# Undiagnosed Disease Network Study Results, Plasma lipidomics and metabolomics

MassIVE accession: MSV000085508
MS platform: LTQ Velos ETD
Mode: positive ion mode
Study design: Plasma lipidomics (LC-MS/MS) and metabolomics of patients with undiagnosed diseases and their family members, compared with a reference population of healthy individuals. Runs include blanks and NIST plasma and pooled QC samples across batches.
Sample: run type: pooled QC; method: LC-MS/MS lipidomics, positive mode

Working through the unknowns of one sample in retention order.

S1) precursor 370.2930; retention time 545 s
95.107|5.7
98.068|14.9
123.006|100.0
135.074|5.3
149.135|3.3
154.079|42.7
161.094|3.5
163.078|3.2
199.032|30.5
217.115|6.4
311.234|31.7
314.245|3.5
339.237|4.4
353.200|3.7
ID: Tentative composition C21H40NO4+.

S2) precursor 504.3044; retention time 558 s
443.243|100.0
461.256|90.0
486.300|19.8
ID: Tentative composition C23H48NNaO7P+. A better scan would help confirm this.

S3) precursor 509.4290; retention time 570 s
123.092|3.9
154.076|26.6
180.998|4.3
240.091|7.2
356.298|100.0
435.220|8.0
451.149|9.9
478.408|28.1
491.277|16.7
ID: Tentative composition C30H57N2O4+. A better scan would help confirm this.

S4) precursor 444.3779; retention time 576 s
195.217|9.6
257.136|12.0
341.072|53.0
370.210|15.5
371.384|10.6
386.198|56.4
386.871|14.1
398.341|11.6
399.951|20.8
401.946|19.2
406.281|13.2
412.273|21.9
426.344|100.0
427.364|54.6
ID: Tentative composition C24H50N3O4+. A better scan would help confirm this. Much of the strong signal is not assigned to this ion.

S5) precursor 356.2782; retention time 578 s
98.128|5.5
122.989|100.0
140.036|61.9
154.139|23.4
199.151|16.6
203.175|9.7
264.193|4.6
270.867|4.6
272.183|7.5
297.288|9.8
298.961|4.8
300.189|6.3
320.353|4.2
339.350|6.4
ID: Tentative composition C20H38NO4+. A better scan would help confirm this. Much of the strong signal is not assigned to this ion.

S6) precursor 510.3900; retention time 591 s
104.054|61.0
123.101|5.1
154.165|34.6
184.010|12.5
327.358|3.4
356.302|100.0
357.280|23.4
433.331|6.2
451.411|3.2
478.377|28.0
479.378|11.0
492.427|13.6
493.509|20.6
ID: The ion is C26H57NO6P+. A better scan would help confirm this.

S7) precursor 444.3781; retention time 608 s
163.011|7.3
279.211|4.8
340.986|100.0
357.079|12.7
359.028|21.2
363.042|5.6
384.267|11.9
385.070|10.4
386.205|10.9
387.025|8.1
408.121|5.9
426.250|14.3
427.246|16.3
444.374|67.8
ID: Likely siloxane background ion. A better scan would help confirm this. (p = 0.93)

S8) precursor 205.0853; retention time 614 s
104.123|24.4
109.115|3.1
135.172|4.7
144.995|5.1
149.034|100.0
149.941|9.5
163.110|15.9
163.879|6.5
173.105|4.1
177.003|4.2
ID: Tentative composition C12H13O3+. A better scan would help confirm this. Much of the strong signal is not assigned to this ion.

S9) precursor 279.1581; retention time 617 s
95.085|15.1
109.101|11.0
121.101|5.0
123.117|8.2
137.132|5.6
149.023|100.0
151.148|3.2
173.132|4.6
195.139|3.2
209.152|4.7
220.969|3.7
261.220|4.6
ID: Ion C16H23O4+, likely [M+H]+ of C16H22O4; structure open. Class: Benzene and substituted derivatives. (p = 0.94).
Chance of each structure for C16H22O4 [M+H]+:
  Dibutyl phthalate, CCCCOC(=O)c1ccccc1C(=O)OCCCC: 0.30
  Diisobutyl phthalate, CC(C)COC(=O)c1ccccc1C(=O)OCC(C)C: 0.07
  MEHP, CCCCC(CC)COC(=O)c1ccccc1C(=O)O: 0.05
  other: 0.58
Assigned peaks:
  95.085: C7H11+ (loss of C9H12O4)
  109.101: C8H13+ (loss of C8H10O4)
  121.101: C9H13+ (loss of C7H10O4)
  123.117: C9H15+ (loss of C7H8O4)
  137.132: C10H17+ (loss of C6H6O4)
  149.023: C8H5O3+ (loss of C8H18O)
  173.132: C13H17+ (loss of C3H6O4)

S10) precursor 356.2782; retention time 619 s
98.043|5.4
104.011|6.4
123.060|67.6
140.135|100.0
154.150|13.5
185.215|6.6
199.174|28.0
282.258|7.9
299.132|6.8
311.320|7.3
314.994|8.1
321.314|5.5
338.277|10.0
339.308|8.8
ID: Tentative composition C20H38NO4+. A better scan would help confirm this. Much of the strong signal is not assigned to this ion.

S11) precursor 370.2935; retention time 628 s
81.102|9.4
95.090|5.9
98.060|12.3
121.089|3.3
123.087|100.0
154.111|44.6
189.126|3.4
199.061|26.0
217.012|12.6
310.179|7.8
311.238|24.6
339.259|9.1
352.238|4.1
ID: Tentative composition C21H40NO4+. A better scan would help confirm this. Much of the strong signal is not assigned to this ion.

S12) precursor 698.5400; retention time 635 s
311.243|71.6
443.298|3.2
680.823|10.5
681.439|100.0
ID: Tentative composition C36H76NO11+. A better scan would help confirm this. Much of the strong signal is not assigned to this ion.

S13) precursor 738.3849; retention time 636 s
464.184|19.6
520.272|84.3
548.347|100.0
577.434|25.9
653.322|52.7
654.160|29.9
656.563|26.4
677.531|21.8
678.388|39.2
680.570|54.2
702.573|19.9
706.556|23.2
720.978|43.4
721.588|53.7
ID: Tentative composition C42H57KN3O6+. This ion alone may not settle the call.

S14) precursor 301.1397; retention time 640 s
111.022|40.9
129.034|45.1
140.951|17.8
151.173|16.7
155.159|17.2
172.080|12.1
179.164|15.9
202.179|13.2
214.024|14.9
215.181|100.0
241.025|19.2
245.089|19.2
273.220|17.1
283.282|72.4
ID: Tentative composition C16H22NaO4+. A better scan would help confirm this.

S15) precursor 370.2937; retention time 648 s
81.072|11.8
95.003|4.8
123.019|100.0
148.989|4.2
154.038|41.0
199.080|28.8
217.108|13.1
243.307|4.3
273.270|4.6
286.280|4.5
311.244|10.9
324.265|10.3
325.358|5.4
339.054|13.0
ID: Tentative composition C21H40NO4+. A better scan would help confirm this. Much of the strong signal is not assigned to this ion.

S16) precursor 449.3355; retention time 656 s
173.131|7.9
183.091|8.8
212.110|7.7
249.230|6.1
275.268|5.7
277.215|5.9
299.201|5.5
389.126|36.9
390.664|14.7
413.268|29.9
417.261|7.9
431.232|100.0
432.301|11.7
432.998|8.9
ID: Tentative composition C26H45N2O4+. A better scan would help confirm this. Much of the strong signal is not assigned to this ion.

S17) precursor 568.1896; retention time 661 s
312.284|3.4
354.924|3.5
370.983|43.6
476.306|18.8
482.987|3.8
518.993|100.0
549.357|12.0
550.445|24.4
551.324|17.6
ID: Likely siloxane background ion. A better scan would help confirm this. (p = 0.93)

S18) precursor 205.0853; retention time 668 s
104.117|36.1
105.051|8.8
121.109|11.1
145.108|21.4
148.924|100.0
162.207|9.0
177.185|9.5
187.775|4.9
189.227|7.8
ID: Tentative composition C12H13O3+. A better scan would help confirm this. Much of the strong signal is not assigned to this ion.

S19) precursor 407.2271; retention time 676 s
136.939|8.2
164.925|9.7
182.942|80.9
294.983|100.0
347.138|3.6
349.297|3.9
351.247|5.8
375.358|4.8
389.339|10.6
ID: The ion is C20H39O4S2+. A better scan would help confirm this. Much of the strong signal is not assigned to this ion.

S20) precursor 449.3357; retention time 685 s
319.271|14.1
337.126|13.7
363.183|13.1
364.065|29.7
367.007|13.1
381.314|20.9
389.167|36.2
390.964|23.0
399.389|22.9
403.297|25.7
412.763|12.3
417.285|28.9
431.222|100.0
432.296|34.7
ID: Tentative composition C26H45N2O4+. A better scan would help confirm this. Much of the strong signal is not assigned to this ion.

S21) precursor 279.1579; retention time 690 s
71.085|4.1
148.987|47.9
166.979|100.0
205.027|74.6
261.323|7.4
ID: The ion is C16H23O4+. A better scan would help confirm this. Much of the strong signal is not assigned to this ion.

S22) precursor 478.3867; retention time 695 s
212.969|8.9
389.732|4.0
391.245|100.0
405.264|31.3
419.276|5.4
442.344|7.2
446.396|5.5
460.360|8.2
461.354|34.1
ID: Tentative composition C29H52NO4+. A better scan would help confirm this. Much of the strong signal is not assigned to this ion.

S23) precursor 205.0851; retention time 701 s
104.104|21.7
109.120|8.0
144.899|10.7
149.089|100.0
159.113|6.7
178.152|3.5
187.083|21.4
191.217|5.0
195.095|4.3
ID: Tentative composition C12H13O3+. A better scan would help confirm this. Much of the strong signal is not assigned to this ion.

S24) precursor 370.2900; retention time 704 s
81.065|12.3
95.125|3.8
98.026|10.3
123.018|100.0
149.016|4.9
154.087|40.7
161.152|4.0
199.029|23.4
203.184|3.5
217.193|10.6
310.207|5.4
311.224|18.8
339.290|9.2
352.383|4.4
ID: Low-mass fragments fit 154.087 C8H12NO2+, 123.018 C5H3N2O2+. No formula scored well. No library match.

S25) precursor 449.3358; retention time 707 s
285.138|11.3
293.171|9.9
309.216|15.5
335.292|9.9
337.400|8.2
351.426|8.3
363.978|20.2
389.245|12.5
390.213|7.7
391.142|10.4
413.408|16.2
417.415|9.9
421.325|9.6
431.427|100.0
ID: Tentative composition C26H45N2O4+. A better scan would help confirm this. Much of the strong signal is not assigned to this ion.

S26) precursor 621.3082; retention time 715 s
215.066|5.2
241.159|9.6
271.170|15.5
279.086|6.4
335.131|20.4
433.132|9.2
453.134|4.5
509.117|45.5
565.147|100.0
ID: The ion is C33H51O7P2+. A better scan would help confirm this. Much of the strong signal is not assigned to this ion.

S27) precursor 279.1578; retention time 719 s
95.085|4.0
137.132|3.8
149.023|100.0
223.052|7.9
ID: Ion C16H23O4+, likely [M+H]+ of C16H22O4; structure open. Class: Benzene and substituted derivatives. A better scan would help confirm this. (p = 0.88).
Chance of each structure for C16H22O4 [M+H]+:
  Dibutyl phthalate, CCCCOC(=O)c1ccccc1C(=O)OCCCC: 0.27
  Diisobutyl phthalate, CC(C)COC(=O)c1ccccc1C(=O)OCC(C)C: 0.05
  Octyl hydrogen phthalate, CCCCCCCCOC(=O)c1ccccc1C(=O)O: 0.05
  other: 0.63
Assigned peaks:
  95.085: C7H11+ (loss of C9H12O4)
  149.023: C8H5O3+ (loss of C8H18O)

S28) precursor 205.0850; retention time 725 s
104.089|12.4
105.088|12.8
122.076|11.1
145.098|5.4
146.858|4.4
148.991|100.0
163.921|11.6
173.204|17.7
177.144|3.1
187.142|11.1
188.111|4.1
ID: Tentative composition C12H13O3+. A better scan would help confirm this. Much of the strong signal is not assigned to this ion.

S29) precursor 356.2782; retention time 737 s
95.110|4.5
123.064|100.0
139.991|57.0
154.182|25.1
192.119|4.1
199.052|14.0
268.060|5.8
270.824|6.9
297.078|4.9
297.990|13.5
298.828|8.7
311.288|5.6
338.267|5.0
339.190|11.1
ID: Tentative composition C20H38NO4+.
